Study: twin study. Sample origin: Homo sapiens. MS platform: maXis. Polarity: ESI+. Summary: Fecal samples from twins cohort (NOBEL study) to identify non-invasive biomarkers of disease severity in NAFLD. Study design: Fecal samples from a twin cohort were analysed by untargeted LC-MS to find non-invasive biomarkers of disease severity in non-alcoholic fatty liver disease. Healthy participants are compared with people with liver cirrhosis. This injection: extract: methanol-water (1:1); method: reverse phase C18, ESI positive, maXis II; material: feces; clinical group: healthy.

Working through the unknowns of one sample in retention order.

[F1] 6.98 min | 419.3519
95.0869 8, 96.0839 7, 109.0642 7 (C7H9O+), 109.0973 5, 110.0672 7, 121.0635 7, 123.0425 8, 128.0616 9, 132.0838 7, 137.0594 100 (C8H9O2+), 138.0609 9, 151.0727 6, 162.0626 5, 163.0740 42 (C10H11O2+), 175.0631 4, 177.0088 6, 177.0908 52 (C11H13O2+), 191.1048 23, 273.2314 6, 313.2480 4, 357.2248 7, 379.2687 8
Call: Ion formula probably C27H47O3+. This scan alone may not settle the call. Estimated probability 0.87.

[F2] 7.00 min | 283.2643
81.0694 19 (C6H9+), 83.0856 23 (C6H11+), 85.1015 22 (C6H13+), 95.0847 29 (C7H11+), 97.1005 35 (C7H13+), 109.0991 24, 111.0815 24, 111.1167 28 (C8H15+), 125.0955 23 (C8H13O+), 135.1151 25, 139.1113 36 (C9H15O+), 153.1283 21, 163.1478 37, 167.1427 33 (C11H19O+), 177.1628 30, 181.1587 30 (C12H21O+), 195.1750 22 (C13H23O+), 199.1665 21, 209.1913 27, 247.2434 100, 248.2447 23, 265.2531 96 (C18H33O+)
Call: Ion formula C18H35O2+; adduct and structure open. Estimated probability 1.00.

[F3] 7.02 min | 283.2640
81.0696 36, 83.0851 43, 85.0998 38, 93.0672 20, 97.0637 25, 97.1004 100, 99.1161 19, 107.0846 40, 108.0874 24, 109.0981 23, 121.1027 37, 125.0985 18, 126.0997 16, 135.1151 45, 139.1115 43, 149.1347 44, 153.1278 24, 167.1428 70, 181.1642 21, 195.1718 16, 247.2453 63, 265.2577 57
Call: Ion formula C18H35O2+; adduct and structure open.
